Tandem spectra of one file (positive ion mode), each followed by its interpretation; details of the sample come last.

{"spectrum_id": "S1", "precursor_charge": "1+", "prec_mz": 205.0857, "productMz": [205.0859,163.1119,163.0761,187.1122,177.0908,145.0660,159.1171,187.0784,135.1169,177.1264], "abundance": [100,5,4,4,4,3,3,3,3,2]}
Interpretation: Best ion formula, uncertain: C12H13O3+. Elutes at 13.5 min.

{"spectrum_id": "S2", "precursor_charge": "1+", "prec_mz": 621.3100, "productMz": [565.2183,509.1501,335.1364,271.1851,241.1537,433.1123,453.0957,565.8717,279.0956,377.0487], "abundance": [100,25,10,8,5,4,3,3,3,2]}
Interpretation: The ion is C33H51O7P2+. A better scan would help confirm this. Much of the strong signal is not assigned to this ion. Elutes at 13.1 min.

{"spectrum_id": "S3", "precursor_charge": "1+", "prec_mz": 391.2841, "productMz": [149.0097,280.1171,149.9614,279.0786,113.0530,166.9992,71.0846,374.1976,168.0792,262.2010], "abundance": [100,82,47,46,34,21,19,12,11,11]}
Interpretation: The ion is C24H39O4+. A better scan would help confirm this. Much of the strong signal is not assigned to this ion. Elutes at 12.8 min.

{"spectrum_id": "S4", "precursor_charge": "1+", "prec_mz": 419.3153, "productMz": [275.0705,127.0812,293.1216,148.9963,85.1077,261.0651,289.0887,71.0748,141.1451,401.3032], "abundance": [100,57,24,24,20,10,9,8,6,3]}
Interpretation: The ion is C26H43O4+. A better scan would help confirm this. Much of the strong signal is not assigned to this ion. Elutes at 13.5 min.

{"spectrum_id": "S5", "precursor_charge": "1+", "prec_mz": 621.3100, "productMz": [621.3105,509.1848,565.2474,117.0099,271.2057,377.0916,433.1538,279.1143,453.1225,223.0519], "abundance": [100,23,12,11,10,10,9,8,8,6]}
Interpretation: [M+H]+ of C33H50O7P2; best candidate, uncertain: CC(C)(C)c1ccc(OP2OCC3(CO2)COP(=O)(Oc2ccc(C(C)(C)C)cc2C(C)(C)C)OC3)c(C(C)(C)C)c1. Confidence 0.55. Elutes at 13.1 min.
Peak formulas, by exact mass: 621.3105 = precursor; 565.2474 = C29H43O7P2+ (loss of C4H8); 509.1848 = C25H35O7P2+ (loss of C8H16); 453.1225 = C21H27O7P2+ (loss of C12H24); 433.1538 = C19H31O7P2+ (loss of C14H20); 377.0916 = C15H23O7P2+; 271.2057 = C19H27O+; 223.0519 = C11H12O3P+
Structure candidates for C33H50O7P2 [M+H]+, most likely first: 55% CC(C)(C)c1ccc(OP2OCC3(CO2)COP(=O)(Oc2ccc(C(C)(C)C)cc2C(C)(C)C)OC3)c(C(C)(C)C)c1; 45% other

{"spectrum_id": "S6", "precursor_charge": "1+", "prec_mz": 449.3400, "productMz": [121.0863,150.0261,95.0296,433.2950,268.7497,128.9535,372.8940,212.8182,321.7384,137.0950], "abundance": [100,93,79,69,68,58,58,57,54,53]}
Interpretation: Best ion formula, uncertain: C26H45N2O4+. A better scan would help confirm this. Elutes at 13.2 min.

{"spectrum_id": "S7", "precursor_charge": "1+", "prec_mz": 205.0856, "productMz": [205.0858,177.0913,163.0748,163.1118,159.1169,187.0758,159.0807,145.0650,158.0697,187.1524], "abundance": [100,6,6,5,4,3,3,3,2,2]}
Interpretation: Best ion formula, uncertain: C12H13O3+. Elutes at 13.1 min.

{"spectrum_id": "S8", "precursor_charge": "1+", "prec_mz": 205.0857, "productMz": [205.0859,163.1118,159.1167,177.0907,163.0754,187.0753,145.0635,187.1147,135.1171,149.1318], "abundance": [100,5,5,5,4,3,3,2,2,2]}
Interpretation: Best ion formula, uncertain: C12H13O3+. Elutes at 12.7 min.

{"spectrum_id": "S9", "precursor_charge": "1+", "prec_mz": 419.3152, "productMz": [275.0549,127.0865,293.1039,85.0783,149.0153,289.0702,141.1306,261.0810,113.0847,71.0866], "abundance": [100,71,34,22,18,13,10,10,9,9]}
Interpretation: The ion is C26H43O4+. A better scan would help confirm this. Much of the strong signal is not assigned to this ion. Elutes at 13.1 min.

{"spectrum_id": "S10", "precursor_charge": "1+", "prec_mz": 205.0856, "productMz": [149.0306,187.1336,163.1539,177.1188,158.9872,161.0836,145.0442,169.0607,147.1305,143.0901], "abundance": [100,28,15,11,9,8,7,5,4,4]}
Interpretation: Best ion formula, uncertain: C12H13O3+. A better scan would help confirm this. Much of the strong signal is not assigned to this ion. Elutes at 12.9 min.

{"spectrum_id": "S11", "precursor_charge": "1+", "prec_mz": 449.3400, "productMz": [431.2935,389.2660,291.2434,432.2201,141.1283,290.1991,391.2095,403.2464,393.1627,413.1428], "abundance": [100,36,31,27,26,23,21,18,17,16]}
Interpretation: Best ion formula, uncertain: C26H45N2O4+. A better scan would help confirm this. Much of the strong signal is not assigned to this ion. Elutes at 13.2 min.

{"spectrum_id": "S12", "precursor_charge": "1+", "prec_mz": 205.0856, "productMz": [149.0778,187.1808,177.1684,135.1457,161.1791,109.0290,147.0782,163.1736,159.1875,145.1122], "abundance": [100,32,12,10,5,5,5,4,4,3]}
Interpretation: Best ion formula, uncertain: C12H13O3+. A better scan would help confirm this. Much of the strong signal is not assigned to this ion. Elutes at 13.3 min.

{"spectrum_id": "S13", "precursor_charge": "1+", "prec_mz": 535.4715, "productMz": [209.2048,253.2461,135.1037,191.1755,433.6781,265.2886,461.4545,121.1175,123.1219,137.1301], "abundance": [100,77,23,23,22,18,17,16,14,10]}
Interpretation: The ion is C34H63O4+. A better scan would help confirm this. Elutes at 13.8 min.

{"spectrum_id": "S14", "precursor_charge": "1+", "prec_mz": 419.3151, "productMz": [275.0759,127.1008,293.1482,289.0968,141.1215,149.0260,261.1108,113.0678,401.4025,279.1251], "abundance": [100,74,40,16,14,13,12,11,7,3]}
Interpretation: Best ion formula, uncertain: C26H43O4+. A better scan would help confirm this. Much of the strong signal is not assigned to this ion. Elutes at 12.7 min.

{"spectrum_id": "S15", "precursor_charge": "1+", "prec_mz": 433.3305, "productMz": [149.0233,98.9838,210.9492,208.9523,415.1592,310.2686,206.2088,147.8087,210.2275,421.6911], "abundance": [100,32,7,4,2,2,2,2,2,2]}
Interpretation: Best ion formula, uncertain: C27H45O4+. Confidence 0.58. Elutes at 13.1 min.
Peak formulas, by exact mass: 149.0233 = C8H5O3+
Structure candidates for C27H44O4 [M+H]+, most likely first: 16% 2-O-decyl 1-O-nonyl benzene-1,2-dicarboxylate, CCCCCCCCCCOC(=O)c1ccccc1C(=O)OCCCCCCCCC; 84% other

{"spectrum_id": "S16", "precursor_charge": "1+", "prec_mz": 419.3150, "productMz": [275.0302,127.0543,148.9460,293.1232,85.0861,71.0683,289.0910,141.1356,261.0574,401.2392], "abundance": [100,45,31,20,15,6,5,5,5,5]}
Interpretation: The ion is C26H43O4+. A better scan would help confirm this. Much of the strong signal is not assigned to this ion. Elutes at 13.9 min.

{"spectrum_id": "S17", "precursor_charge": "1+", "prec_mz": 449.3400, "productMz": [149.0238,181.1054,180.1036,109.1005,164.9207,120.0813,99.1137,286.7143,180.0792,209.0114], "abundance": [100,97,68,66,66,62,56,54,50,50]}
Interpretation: Best ion formula, uncertain: C26H45N2O4+. A better scan would help confirm this. Elutes at 13.4 min.

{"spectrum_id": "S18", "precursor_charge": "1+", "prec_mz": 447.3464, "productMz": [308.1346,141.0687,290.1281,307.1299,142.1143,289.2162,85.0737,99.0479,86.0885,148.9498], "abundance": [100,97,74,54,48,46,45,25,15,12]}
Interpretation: Best ion formula, uncertain: C28H47O4+. Much of the strong signal is not assigned to this ion. Elutes at 14.1 min.

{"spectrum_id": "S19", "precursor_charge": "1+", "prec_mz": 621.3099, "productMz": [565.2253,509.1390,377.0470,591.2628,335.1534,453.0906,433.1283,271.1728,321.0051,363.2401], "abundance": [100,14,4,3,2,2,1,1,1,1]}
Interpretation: The ion is C33H51O7P2+. A better scan would help confirm this. Much of the strong signal is not assigned to this ion. Elutes at 12.9 min.

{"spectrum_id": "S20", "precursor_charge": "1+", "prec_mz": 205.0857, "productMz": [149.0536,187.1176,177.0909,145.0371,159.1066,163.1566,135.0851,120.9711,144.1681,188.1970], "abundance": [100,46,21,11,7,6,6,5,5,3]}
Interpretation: Best ion formula, uncertain: C12H13O3+. A better scan would help confirm this. Much of the strong signal is not assigned to this ion. Elutes at 13.5 min.

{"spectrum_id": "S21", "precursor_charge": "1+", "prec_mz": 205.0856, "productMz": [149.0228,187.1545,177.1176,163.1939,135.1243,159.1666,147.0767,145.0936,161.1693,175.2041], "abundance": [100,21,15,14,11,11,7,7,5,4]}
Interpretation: Best ion formula, uncertain: C12H13O3+. Confidence 0.63. Elutes at 13.9 min.
Peak formulas, by exact mass: 149.0228 = C8H5O3+ (loss of C4H8)

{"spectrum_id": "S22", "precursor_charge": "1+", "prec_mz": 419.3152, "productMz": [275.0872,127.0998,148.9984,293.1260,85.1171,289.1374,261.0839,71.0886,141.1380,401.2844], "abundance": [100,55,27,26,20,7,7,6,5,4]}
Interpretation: Best ion formula, uncertain: C26H43O4+. A better scan would help confirm this. Much of the strong signal is not assigned to this ion. Elutes at 13.6 min.

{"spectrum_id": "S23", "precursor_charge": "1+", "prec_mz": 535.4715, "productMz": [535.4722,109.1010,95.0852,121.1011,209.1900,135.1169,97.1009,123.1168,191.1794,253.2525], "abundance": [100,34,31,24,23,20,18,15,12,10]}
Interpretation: Best ion formula, uncertain: C34H63O4+. Elutes at 13.8 min.
Peak formulas, by exact mass: 535.4722 = precursor; 253.2525 = C17H33O+; 209.1900 = C14H25O+; 191.1794 = C14H23+; 135.1169 = C10H15+; 123.1168 = C9H15+; 121.1011 = C9H13+; 109.1010 = C8H13+; 97.1009 = C7H13+; 95.0852 = C7H11+

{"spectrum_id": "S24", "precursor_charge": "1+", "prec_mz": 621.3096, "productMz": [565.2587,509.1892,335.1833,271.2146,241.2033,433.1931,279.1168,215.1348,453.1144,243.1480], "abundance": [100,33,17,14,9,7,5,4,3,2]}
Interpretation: The ion is C33H51O7P2+. A better scan would help confirm this. Elutes at 12.7 min.

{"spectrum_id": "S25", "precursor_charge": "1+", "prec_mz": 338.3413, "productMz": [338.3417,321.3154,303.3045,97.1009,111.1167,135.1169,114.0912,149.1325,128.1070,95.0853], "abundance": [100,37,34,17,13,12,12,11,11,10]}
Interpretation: Tentatively the lipid FA 22:1 amide (C22H43NO, [M+H]+). Confidence 0.60. Elutes at 13.9 min.
Peak formulas, by exact mass: 338.3417 = precursor; 321.3154 = C22H41O+ (loss of NH3); 303.3045 = C22H39+ (loss of H2O + NH3); 149.1325 = C11H17+ (loss of C11H27NO); 135.1169 = C10H15+; 128.1070 = C7H14NO+; 114.0912 = C6H12NO+; 111.1167 = C8H15+; 97.1009 = C7H13+; 95.0853 = C7H11+

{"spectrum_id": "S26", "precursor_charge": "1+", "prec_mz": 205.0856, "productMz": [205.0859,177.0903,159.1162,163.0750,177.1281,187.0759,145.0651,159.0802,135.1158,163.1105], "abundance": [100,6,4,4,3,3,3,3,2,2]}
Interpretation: Best ion formula, uncertain: C12H13O3+. Confidence 0.80. Elutes at 13.7 min.
Peak formulas, by exact mass: 205.0859 = precursor; 187.0759 = C12H11O2+ (loss of H2O); 177.0903 = C11H13O2+ (loss of CO); 163.0750 = C10H11O2+ (loss of C2H2O); 159.0802 = C11H11O+ (loss of CH2O2); 145.0651 = C10H9O+ (loss of C2H4O2)

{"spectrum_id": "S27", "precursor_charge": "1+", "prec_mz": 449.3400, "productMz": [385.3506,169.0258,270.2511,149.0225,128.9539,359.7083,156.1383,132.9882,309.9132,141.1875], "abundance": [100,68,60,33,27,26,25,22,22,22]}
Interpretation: Best ion formula, uncertain: C26H45N2O4+. A better scan would help confirm this. Elutes at 12.8 min.

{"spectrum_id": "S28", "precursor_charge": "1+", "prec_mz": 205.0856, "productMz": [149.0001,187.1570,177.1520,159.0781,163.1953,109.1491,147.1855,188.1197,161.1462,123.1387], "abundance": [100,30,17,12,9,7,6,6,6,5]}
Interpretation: Best ion formula, uncertain: C12H13O3+. A better scan would help confirm this. Much of the strong signal is not assigned to this ion. Elutes at 13.7 min.

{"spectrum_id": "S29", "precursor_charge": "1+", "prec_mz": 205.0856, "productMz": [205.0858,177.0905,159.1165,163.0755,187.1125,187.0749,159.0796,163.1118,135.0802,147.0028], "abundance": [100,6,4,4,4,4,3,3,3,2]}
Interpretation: Best ion formula, uncertain: C12H13O3+. Confidence 0.80. Elutes at 13.3 min.
Peak formulas, by exact mass: 205.0858 = precursor; 187.0749 = C12H11O2+ (loss of H2O); 177.0905 = C11H13O2+ (loss of CO); 163.0755 = C10H11O2+ (loss of C2H2O); 159.0796 = C11H11O+ (loss of CH2O2); 135.0802 = C9H11O+ (loss of C3H2O2)

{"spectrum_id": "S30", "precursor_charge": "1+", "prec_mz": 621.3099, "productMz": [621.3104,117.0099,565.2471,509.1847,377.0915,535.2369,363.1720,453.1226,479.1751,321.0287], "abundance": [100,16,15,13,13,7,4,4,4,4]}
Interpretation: Likely formula C33H50O7P2 ([M+H]+, ion C33H51O7P2+). A better scan would help confirm this. Confidence 0.88. Elutes at 12.8 min.
Peak formulas, by exact mass: 621.3104 = precursor; 565.2471 = C29H43O7P2+ (loss of C4H8); 535.2369 = C28H41O6P2+ (loss of C5H10O); 509.1847 = C25H35O7P2+ (loss of C8H16); 479.1751 = C24H33O6P2+ (loss of C9H18O); 453.1226 = C21H27O7P2+ (loss of C12H24); 377.0915 = C15H23O7P2+; 321.0287 = C11H15O7P2+
Structure candidates for C33H50O7P2 [M+H]+, most likely first: 29% CC(C)(C)c1ccc(OP2OCC3(CO2)COP(=O)(Oc2ccc(C(C)(C)C)cc2C(C)(C)C)OC3)c(C(C)(C)C)c1; 3% CC(C)(C)c1ccc(OP2(=O)OCC3(CO2)COP(=O)(c2ccc(C(C)(C)C)cc2C(C)(C)C)OC3)c(C(C)(C)C)c1 (in silico); 68% other

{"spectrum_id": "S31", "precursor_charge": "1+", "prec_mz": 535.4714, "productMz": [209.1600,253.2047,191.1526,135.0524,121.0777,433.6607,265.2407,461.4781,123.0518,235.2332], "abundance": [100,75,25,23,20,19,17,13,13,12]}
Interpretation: The ion is C34H63O4+. A better scan would help confirm this. Elutes at 13.7 min.

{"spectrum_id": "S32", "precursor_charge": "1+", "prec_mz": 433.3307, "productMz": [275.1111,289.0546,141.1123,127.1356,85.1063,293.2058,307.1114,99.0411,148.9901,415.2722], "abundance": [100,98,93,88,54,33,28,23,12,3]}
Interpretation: Best ion formula, uncertain: C27H45O4+. A better scan would help confirm this. Much of the strong signal is not assigned to this ion. Elutes at 13.8 min.

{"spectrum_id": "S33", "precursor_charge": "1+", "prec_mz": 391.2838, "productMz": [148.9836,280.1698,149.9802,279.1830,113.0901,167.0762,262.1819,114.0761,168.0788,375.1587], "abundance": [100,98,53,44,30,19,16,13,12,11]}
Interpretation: Best ion formula, uncertain: C24H39O4+. A better scan would help confirm this. Much of the strong signal is not assigned to this ion. Elutes at 13.2 min.

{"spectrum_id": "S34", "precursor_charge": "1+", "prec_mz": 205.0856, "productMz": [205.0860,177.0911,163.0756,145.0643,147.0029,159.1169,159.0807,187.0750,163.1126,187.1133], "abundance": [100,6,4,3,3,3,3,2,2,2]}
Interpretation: Best ion formula, uncertain: C12H13O3+. Confidence 0.80. Elutes at 12.9 min.
Peak formulas, by exact mass: 205.0860 = precursor; 187.0750 = C12H11O2+ (loss of H2O); 177.0911 = C11H13O2+ (loss of CO); 163.0756 = C10H11O2+ (loss of C2H2O); 159.0807 = C11H11O+ (loss of CH2O2); 145.0643 = C10H9O+ (loss of C2H4O2)

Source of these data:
Organism: Homo sapiens
Acquired on: LTQ Velos ETD
Study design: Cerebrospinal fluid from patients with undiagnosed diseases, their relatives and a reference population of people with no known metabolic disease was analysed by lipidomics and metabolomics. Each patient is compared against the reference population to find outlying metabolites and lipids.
Method: LC-MS/MS lipidomics, positive mode
Clinical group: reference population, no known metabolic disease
Material: cerebrospinal fluid
Study: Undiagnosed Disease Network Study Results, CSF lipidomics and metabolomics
